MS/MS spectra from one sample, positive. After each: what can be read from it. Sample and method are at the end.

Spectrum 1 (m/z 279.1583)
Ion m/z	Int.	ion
95.0851	5	C7H11+
109.1003	4
123.1167	4
128.9537	4
149.0230	100	C8H5O3+
173.1339	4
196.9261	4
219.1054	6
220.9705	20
246.8924	3
250.7842	3
261.1819	4
265.8262	2
Best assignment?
Ion C16H23O4+, likely [M+H]+ of C16H22O4; structure open. (p = 0.93). tR 186 s.
Ranked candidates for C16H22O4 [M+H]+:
- Dibutyl phthalate, CCCCOC(=O)c1ccccc1C(=O)OCCCC (30%)
- Diisobutyl phthalate, CC(C)COC(=O)c1ccccc1C(=O)OCC(C)C (11%)
- MEHP, CCCCC(CC)COC(=O)c1ccccc1C(=O)O (8%)
- Octyl hydrogen phthalate, CCCCCCCCOC(=O)c1ccccc1C(=O)O (5%)
- none of these (46%)

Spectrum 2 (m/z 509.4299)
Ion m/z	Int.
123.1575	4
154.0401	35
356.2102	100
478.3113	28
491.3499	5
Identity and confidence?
Ion formula probably C30H57N2O4+. This scan alone may not settle the call. tR 209 s.

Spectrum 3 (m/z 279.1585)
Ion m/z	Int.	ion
91.0387	3
95.0841	6
98.9741	3
149.0229	100	C8H5O3+
196.9255	5
220.9709	12
261.2199	5
What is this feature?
Ion C16H23O4+, likely [M+H]+ of C16H22O4; structure open. (p = 0.95). tR 175 s.
Ranked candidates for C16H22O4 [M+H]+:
- Dibutyl phthalate, CCCCOC(=O)c1ccccc1C(=O)OCCCC (30%)
- Diisobutyl phthalate, CC(C)COC(=O)c1ccccc1C(=O)OCC(C)C (11%)
- MEHP, CCCCC(CC)COC(=O)c1ccccc1C(=O)O (8%)
- Octyl hydrogen phthalate, CCCCCCCCOC(=O)c1ccccc1C(=O)O (5%)
- none of these (46%)

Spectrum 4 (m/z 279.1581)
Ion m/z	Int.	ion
95.0849	8	C7H11+
97.0019	2
109.1008	6	C8H13+
111.0777	3
123.1161	5	C9H15+
133.0854	8
149.0231	100	C8H5O3+
158.9031	4
165.9772	7
177.0615	3
183.0229	3
191.1452	3
195.1228	5
196.9260	8
209.2582	3
220.9704	14
261.2209	5
279.1576	7	C16H23O4+ precursor
Identity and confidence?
Ion C16H23O4+, likely [M+H]+ of C16H22O4; structure open. (p = 0.92). tR 221 s.
Ranked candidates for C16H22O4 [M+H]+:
- Dibutyl phthalate, CCCCOC(=O)c1ccccc1C(=O)OCCCC (30%)
- Diisobutyl phthalate, CC(C)COC(=O)c1ccccc1C(=O)OCC(C)C (11%)
- MEHP, CCCCC(CC)COC(=O)c1ccccc1C(=O)O (8%)
- Octyl hydrogen phthalate, CCCCCCCCOC(=O)c1ccccc1C(=O)O (5%)
- none of these (46%)

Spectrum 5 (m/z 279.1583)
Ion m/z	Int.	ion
95.0854	8	C7H11+
103.1239	3
109.1010	4	C8H13+
123.1165	6	C9H15+
149.0231	100	C8H5O3+
196.9263	4
204.7784	3
220.9702	26
229.1836	3
261.2210	4
279.1557	18	C16H23O4+ precursor
What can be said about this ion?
Ion C16H23O4+, likely [M+H]+ of C16H22O4; structure open. (p = 0.94). tR 197 s.
Ranked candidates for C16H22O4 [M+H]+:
- Dibutyl phthalate, CCCCOC(=O)c1ccccc1C(=O)OCCCC (30%)
- Diisobutyl phthalate, CC(C)COC(=O)c1ccccc1C(=O)OCC(C)C (11%)
- MEHP, CCCCC(CC)COC(=O)c1ccccc1C(=O)O (8%)
- Octyl hydrogen phthalate, CCCCCCCCOC(=O)c1ccccc1C(=O)O (5%)
- none of these (46%)

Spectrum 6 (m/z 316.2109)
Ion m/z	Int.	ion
102.0910	3	C5H12NO+
123.1166	2	C9H15+
159.0651	2	C7H11O4+
176.0916	11	C7H14NO4+
184.1692	1
216.1228	38	C10H18NO4+
256.1621	1
257.1752	1
260.1490	2	C12H22NO5+
316.2112	100	C16H30NO5+ precursor
What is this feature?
Tentatively COC(=O)CCC(=O)OCCN1C(C)(C)CC(O)CC1(C)C (C16H29NO5, [M+H]+). (p = 0.64). tR 189 s.
Ranked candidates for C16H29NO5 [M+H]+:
- COC(=O)CCC(=O)OCCN1C(C)(C)CC(O)CC1(C)C (64%)
- C=C(CC(=O)OC)OOCCN1C(C)(C)CC(O)CC1(C)C (6%)
- COC(=O)CCC(=O)OCCN1C(C)(C)CCC(O)C1(C)C (3%)
- none of these (27%)

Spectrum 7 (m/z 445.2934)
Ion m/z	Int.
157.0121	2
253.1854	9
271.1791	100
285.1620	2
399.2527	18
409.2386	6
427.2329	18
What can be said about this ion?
Ion formula C27H41O5+; adduct and structure open. This scan alone may not settle the call. Much of the strong signal is not assigned to this ion. tR 223 s.

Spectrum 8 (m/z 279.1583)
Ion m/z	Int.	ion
95.0848	10	C7H11+
109.1011	6	C8H13+
123.1159	5	C9H15+
133.0647	5	C9H9O+
135.1165	5	C10H15+
137.1317	4	C10H17+
149.0230	100	C8H5O3+
158.9024	3
195.1371	4
196.9269	6
201.0458	10
218.9972	3
220.9702	14
252.9267	4
261.2196	8
Annotation?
Ion C16H23O4+, likely [M+H]+ of C16H22O4; structure open. (p = 0.91). tR 209 s.
Ranked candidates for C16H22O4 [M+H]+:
- Dibutyl phthalate, CCCCOC(=O)c1ccccc1C(=O)OCCCC (30%)
- Diisobutyl phthalate, CC(C)COC(=O)c1ccccc1C(=O)OCC(C)C (11%)
- MEHP, CCCCC(CC)COC(=O)c1ccccc1C(=O)O (8%)
- Octyl hydrogen phthalate, CCCCCCCCOC(=O)c1ccccc1C(=O)O (5%)
- none of these (46%)

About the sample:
Organism: Homo sapiens
Acquired on: LTQ Velos ETD
Sample metadata: method: LC-MS/MS lipidomics, positive mode; material: blood plasma; clinical group: undiagnosed disease network participant (proband or relative)
Title: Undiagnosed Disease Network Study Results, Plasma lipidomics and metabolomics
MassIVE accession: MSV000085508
